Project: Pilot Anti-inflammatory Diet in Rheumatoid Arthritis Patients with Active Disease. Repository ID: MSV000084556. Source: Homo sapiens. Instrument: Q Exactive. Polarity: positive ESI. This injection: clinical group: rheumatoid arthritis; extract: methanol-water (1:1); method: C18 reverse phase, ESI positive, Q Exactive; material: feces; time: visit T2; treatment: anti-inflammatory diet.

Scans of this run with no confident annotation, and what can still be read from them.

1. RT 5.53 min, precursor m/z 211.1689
[69.0706,244] <C5H9+>
[81.0706,290] <C6H9+>
[95.0860,516] <C7H11+>
[109.1017,254] <C8H13+>
[119.9574,333]
[133.1012,356] <C10H13+ loss of C3H10O2>
[151.1483,288] <C11H19+ loss of C2H4O2>
[152.0067,999]
[175.1481,679] <C13H19+ loss of 2 H2O>
[193.1584,402] <C13H21O+ loss of H2O>
Call: The ion is C13H23O2+. Confidence 0.99.

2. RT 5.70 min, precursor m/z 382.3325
[55.0550,56] <C4H7+>
[67.0550,54] <C5H7+>
[72.0814,999] <C4H10N+>
[74.0606,166] <C3H8NO+>
[81.0705,77] <C6H9+>
[95.0861,62] <C7H11+>
[102.0552,186] <C4H8NO2+>
[118.0865,795] <C5H12NO2+>
[120.0658,364] <C4H10NO3+>
[121.1016,63] <C9H13+>
Call: Tentatively the lipid FA 18:1 amide of valine (C23H43NO3, [M+H]+). Confidence 0.58.

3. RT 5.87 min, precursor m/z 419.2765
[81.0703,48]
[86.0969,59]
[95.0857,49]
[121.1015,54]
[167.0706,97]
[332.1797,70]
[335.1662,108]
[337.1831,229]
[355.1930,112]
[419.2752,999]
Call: Low-mass fragments fit 121.1015 C9H13+, 95.0857 C7H11+, 86.0969 C5H12N+, 81.0703 C6H9+. No formula scored well. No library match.

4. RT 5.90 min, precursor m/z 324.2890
[57.0707,77] <C4H9+>
[62.0608,999] <C2H8NO+>
[67.0549,85] <C5H7+>
[69.0706,107] <C5H9+>
[71.0862,77] <C5H11+>
[81.0704,128] <C6H9+>
[83.0861,101] <C6H11+>
[95.0860,142] <C7H11+>
[109.1014,92] <C8H13+>
[324.2922,125] <C20H38NO2+ precursor>
Call: Tentatively the lipid NAE 18:2 (C20H37NO2, [M+H]+). Confidence 0.68.

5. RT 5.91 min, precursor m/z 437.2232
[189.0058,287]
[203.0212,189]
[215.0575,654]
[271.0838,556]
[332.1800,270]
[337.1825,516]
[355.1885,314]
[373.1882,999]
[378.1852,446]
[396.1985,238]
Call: No formula scored well. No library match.

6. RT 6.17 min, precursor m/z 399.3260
[81.0705,229] <C6H9+>
[95.0862,222] <C7H11+>
[125.0211,237]
[135.1171,251] <C10H15+>
[147.1168,175] <C11H15+>
[149.1328,183] <C11H17+>
[161.1330,184] <C12H17+>
[201.1646,181] <C15H21+>
[215.1795,205] <C16H23+>
[399.3262,999] <C27H43O2+ precursor>
Call: Ion C27H43O2+, likely [M+H-2H2O]+ of C27H46O4; structure open. Likely class: Steroids and steroid derivatives. Confidence 0.76.
Possible structures for C27H46O4 [M+H-2H2O]+ (probability): CCCOC(=O)CCC(C)C1CCC2C3CCC4CC(O)CCC4(C)C3CC(O)C12C 0.26; CC(C)OC(=O)CCC(C)C1CCC2C3CCC4CC(O)CCC4(C)C3CC(O)C12C (in silico) 0.03; other 0.71

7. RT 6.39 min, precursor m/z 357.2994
[69.0706,549] <C5H9+>
[81.0704,615] <C6H9+>
[83.0861,478] <C6H11+>
[95.0859,659] <C7H11+>
[107.0858,426] <C8H11+>
[109.1015,475] <C8H13+>
[121.1013,999] <C9H13+>
[135.1168,895] <C10H15+>
[247.2420,703] <C18H31+>
[265.2523,541] <C18H33O+ loss of C3H8O3>
Call: Tentatively the lipid MG 18:1 (C21H40O4, [M+H]+). Confidence 0.51.

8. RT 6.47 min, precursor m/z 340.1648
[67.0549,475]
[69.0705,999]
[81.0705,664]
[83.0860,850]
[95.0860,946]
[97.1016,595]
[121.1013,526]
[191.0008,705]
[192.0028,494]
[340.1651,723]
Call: Low-mass fragments fit 121.1013 C9H13+, 97.1016 C7H13+, 95.0860 C7H11+, 83.0860 C6H11+, 81.0705 C6H9+, 69.0705 C5H9+, 67.0549 C5H7+. Tentative formulas, best first: C19H22N3O3+ (score 0.47, explains 81%). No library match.

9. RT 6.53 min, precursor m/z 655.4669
[76.0400,187] <C2H6NO2+>
[158.0815,105] <C7H12NO3+>
[161.1325,118] <C12H17+>
[189.1650,95] <C14H21+>
[201.1640,249] <C15H21+>
[215.1776,128]
[321.2567,119]
[339.2676,295] <C24H35O+>
[414.3008,999] <C26H40NO3+>
[459.9755,83]
Call: Ion C39H63N2O6+, likely [M+NH4]+ of C39H59NO6; structure open. Confidence 0.76.
Possible structures for C39H59NO6 [M+NH4]+ (probability): CC(C)Cc1ccc(C(C)C(=O)OC2CCC3(C)C(C2)CC(O)C2C3CCC3(C)C(C(C)CCC(=O)NCC(=O)O)CCC23)cc1 (in silico) 0.10; CC(C)Cc1ccc(C(C)C(=O)OC2CC3CC(O)CCC3(C)C3CCC4(C)C(C(C)CCC(=O)NCC(=O)O)CCC4C23)cc1 (in silico) 0.04; other 0.86

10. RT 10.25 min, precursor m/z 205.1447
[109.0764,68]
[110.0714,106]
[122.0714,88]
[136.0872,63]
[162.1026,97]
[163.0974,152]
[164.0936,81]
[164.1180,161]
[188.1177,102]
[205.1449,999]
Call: Neutral losses: NH3 to 188.1177, C3H6 to 163.0974. Low-mass fragments fit 164.1180 C9H14N3+, 162.1026 C9H12N3+, 136.0872 C7H10N3+, 122.0714 C6H8N3+, 110.0714 C5H8N3+, 109.0764 C6H9N2+. No formula scored well. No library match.
